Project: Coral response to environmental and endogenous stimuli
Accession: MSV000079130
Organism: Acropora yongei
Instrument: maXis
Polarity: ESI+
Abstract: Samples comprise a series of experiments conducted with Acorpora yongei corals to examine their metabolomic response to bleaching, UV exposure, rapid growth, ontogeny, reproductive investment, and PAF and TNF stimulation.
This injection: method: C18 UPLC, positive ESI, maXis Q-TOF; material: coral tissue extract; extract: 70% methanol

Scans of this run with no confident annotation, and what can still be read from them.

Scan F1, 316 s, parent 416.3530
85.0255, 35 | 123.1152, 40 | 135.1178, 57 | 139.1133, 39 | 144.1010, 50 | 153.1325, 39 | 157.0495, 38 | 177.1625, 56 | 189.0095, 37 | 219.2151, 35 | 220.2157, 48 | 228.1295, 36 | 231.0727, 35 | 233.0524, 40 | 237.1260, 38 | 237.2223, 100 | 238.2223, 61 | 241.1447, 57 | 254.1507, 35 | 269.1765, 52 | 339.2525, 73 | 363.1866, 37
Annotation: Tentative composition C27H46NO2+. Some main peaks are unassigned, so the spectrum may be mixed.

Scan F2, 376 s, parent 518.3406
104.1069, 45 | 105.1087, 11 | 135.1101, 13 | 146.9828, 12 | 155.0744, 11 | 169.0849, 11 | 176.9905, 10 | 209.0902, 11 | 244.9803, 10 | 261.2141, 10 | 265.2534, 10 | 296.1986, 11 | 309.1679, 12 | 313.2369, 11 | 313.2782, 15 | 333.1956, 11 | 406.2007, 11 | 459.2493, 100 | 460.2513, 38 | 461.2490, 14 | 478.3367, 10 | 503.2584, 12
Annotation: Tentative composition C23H52NO9S+. The call may need more than this one scan.

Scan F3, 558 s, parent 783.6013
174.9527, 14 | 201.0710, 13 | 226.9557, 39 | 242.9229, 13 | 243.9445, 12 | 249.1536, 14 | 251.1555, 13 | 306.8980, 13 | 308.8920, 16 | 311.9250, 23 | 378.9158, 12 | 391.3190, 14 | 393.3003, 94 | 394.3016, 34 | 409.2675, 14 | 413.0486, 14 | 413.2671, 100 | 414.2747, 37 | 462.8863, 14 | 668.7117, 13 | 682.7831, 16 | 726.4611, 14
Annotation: Tentative composition C44H84N2O7P+. Another ion of the same compound would help confirm this.

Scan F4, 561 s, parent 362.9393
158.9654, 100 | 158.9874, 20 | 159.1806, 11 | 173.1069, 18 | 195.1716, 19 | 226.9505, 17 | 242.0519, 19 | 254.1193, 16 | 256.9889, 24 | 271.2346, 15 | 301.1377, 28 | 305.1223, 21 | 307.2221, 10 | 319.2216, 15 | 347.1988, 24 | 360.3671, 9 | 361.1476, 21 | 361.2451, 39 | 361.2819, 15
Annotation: Reads as inorganic or metal-containing ion. This scan alone may not settle the call. (p = 0.75)

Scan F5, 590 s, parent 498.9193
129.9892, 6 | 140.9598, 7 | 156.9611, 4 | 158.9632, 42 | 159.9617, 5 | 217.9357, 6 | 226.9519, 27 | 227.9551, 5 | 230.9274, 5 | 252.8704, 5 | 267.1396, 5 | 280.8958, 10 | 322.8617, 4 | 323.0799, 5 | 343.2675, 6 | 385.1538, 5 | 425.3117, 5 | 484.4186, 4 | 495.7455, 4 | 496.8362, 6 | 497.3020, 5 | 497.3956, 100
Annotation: Reads as inorganic or metal-containing ion. This scan alone may not settle the call. (p = 0.72)

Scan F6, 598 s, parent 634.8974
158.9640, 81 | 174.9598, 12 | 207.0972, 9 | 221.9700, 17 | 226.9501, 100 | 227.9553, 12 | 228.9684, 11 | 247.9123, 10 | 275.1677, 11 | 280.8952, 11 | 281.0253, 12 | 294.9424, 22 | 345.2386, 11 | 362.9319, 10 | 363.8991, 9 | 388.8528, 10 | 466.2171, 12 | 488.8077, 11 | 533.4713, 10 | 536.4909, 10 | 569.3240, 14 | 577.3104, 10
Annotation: Reads as inorganic or metal-containing ion. This scan alone may not settle the call. (p = 0.78)

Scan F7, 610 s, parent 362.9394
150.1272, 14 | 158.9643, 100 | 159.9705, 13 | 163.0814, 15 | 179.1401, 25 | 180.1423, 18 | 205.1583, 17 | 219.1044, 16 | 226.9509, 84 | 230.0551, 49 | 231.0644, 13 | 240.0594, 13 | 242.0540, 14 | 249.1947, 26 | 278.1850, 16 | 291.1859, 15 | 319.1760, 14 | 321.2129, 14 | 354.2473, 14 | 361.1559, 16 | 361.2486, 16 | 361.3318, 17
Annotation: Reads as inorganic or metal-containing ion. This scan alone may not settle the call. (p = 0.73)

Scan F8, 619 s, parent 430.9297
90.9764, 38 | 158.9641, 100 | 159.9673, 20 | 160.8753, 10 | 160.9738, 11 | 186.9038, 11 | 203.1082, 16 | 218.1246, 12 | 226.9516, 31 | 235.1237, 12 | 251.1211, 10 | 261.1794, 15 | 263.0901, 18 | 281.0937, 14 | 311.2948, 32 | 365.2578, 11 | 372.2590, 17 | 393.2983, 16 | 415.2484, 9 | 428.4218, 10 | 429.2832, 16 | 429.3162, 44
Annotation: Reads as inorganic or metal-containing ion. This scan alone may not settle the call. (p = 0.75)

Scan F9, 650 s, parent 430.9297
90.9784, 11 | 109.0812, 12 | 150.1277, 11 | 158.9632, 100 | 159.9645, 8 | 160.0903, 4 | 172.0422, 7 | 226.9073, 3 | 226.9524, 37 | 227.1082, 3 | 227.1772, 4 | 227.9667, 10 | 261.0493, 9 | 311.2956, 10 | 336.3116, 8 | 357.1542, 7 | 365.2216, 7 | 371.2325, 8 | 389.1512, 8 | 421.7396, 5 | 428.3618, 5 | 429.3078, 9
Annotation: Reads as inorganic or metal-containing ion. This scan alone may not settle the call. (p = 0.69)

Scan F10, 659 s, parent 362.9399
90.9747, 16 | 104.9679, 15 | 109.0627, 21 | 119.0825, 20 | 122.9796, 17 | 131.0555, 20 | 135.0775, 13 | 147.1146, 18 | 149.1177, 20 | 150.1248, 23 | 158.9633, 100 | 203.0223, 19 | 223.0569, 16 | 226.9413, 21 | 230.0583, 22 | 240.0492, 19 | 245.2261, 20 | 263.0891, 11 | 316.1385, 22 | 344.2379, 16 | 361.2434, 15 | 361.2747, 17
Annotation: Reads as inorganic or metal-containing ion. This scan alone may not settle the call. (p = 0.72)

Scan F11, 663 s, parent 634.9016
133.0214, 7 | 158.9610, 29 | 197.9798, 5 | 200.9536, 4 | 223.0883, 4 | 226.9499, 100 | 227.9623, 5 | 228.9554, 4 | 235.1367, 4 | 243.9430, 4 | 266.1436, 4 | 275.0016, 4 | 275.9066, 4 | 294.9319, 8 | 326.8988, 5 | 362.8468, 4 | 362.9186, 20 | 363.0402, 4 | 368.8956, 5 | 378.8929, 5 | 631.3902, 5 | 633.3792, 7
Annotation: Reads as inorganic or metal-containing ion. This scan alone may not settle the call. (p = 0.78)

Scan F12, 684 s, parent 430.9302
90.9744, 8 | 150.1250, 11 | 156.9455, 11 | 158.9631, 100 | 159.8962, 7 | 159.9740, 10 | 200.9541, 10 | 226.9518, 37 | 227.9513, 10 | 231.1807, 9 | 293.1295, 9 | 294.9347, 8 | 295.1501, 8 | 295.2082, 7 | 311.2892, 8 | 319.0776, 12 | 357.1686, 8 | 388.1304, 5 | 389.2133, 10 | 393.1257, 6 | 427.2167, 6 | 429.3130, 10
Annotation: Reads as inorganic or metal-containing ion. This scan alone may not settle the call. (p = 0.66)

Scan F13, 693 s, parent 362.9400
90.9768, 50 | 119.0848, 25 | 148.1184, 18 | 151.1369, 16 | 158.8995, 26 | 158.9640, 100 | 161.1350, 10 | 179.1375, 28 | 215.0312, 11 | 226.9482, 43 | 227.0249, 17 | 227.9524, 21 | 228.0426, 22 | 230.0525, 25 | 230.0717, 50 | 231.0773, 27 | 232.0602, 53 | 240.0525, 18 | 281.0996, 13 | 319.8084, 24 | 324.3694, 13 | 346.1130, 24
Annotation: Reads as inorganic or metal-containing ion. This scan alone may not settle the call. (p = 0.69)

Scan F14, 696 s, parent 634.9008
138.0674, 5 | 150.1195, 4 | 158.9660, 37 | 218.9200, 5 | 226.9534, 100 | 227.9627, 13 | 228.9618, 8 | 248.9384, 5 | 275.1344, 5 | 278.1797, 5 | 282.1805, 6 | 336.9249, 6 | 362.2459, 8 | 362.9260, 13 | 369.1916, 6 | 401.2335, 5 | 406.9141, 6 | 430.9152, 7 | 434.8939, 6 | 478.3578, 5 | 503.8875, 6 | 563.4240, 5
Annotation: Reads as inorganic or metal-containing ion. This scan alone may not settle the call. (p = 0.78)

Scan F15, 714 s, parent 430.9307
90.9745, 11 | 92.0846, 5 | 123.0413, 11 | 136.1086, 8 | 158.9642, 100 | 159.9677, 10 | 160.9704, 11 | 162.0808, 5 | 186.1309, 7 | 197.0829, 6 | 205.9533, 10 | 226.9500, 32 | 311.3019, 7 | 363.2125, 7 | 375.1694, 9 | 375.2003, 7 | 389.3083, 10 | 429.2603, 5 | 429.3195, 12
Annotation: Reads as inorganic or metal-containing ion. This scan alone may not settle the call. (p = 0.71)
